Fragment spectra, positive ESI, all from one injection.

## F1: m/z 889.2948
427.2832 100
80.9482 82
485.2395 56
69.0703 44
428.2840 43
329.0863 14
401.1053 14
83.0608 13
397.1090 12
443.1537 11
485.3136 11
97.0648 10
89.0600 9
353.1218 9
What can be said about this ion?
By mass alone: 89.0600 C4H9O2+, 83.0608 C4H7N2+, 69.0703 C5H9+. No formula scored well. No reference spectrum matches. It comes off at 314 s.

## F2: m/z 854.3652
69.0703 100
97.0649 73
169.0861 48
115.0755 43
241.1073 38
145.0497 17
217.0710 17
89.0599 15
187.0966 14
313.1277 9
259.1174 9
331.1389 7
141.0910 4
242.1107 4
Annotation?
By mass alone: 89.0599 C4H9O2+, 69.0703 C5H9+. No formula scored well. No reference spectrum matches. It comes off at 314 s.

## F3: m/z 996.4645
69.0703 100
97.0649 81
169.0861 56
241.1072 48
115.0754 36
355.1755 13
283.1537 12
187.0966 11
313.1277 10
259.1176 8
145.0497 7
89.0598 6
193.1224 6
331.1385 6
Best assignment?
By mass alone: 89.0598 C4H9O2+, 69.0703 C5H9+. No formula scored well. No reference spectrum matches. It comes off at 314 s.

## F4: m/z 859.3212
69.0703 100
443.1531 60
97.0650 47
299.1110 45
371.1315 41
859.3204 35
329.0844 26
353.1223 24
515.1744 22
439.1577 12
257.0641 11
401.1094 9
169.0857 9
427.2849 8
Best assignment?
By mass alone: 69.0703 C5H9+. No formula scored well. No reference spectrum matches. It comes off at 314 s.

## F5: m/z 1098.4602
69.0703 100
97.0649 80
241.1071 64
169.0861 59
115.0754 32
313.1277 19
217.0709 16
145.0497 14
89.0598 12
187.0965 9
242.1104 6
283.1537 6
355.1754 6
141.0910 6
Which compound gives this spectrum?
By mass alone: 89.0598 C4H9O2+, 69.0703 C5H9+. No formula scored well. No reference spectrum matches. It comes off at 315 s.

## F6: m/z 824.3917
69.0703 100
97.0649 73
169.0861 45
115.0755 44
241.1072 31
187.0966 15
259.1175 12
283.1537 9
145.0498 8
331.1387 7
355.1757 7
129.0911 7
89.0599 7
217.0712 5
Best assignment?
By mass alone: 89.0599 C4H9O2+, 69.0703 C5H9+. No formula scored well. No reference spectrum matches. It comes off at 315 s.

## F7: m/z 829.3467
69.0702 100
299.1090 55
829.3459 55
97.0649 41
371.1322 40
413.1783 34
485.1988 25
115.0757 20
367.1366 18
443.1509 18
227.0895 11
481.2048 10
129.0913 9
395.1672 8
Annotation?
By mass alone: 115.0757 C6H11O2+, 69.0702 C5H9+. No formula scored well. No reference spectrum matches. It comes off at 315 s.

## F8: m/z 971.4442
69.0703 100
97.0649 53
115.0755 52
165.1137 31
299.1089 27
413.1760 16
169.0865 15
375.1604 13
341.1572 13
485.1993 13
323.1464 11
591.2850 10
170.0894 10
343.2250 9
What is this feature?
By mass alone: 69.0703 C5H9+. No formula scored well. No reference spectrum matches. It comes off at 316 s.

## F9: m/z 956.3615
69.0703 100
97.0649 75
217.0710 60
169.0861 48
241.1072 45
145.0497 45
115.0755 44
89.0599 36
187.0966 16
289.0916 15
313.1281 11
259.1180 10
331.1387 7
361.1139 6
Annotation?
By mass alone: 89.0599 C4H9O2+, 69.0703 C5H9+. Possible markers: 89.0599 (polyethylene glycol unit). No formula scored well. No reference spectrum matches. It comes off at 316 s.

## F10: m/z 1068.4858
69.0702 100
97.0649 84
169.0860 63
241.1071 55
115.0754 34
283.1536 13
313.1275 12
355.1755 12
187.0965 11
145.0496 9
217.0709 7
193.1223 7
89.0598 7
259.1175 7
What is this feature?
By mass alone: 89.0598 C4H9O2+, 69.0702 C5H9+. No formula scored well. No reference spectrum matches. It comes off at 316 s.

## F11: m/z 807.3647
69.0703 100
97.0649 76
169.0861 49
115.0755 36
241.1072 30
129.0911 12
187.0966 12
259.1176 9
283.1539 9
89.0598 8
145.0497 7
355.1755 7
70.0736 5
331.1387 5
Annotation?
By mass alone: 89.0598 C4H9O2+, 69.0703 C5H9+. No formula scored well. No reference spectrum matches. It comes off at 316 s.

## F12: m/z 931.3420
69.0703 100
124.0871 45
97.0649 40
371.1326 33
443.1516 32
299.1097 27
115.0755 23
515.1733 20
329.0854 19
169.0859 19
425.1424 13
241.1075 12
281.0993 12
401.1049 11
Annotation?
By mass alone: 69.0703 C5H9+. No formula scored well. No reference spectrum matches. It comes off at 316 s.

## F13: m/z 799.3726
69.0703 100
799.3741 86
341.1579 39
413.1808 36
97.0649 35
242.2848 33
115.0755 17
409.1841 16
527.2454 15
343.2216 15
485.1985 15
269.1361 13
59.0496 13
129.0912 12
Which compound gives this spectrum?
By mass alone: 69.0703 C5H9+, 59.0496 C3H7O+. No formula scored well. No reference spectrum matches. It comes off at 317 s.

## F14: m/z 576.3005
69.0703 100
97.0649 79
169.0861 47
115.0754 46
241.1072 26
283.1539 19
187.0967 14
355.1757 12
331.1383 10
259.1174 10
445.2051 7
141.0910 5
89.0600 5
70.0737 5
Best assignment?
Ion formula probably C27H46NO12+. Confidence 0.59. It comes off at 317 s.
Peaks:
m/z 69.0703 C5H9+
m/z 89.0600 C4H9O2+
m/z 97.0649 C6H9O+
m/z 115.0754 C6H11O2+
m/z 141.0910 C8H13O2+
m/z 169.0861 C9H13O3+
m/z 187.0967 C9H15O4+
m/z 241.1072 C12H17O5+
m/z 259.1174 C12H19O6+
m/z 283.1539 C15H23O5+
m/z 331.1383 C15H23O8+
m/z 355.1757 C18H27O7+
m/z 445.2051 C21H33O10+

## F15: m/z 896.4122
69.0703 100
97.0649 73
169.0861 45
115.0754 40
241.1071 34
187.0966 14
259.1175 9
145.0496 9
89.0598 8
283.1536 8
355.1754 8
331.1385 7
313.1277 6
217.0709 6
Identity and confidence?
By mass alone: 89.0598 C4H9O2+, 69.0703 C5H9+. No formula scored well. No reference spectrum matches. It comes off at 317 s.

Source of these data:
Sample origin: Rattus norvegicus
Mass spectrometer: Q Exactive
Material: feces
Data set: ONR RatStudy
Tags: Sleep Deprivation
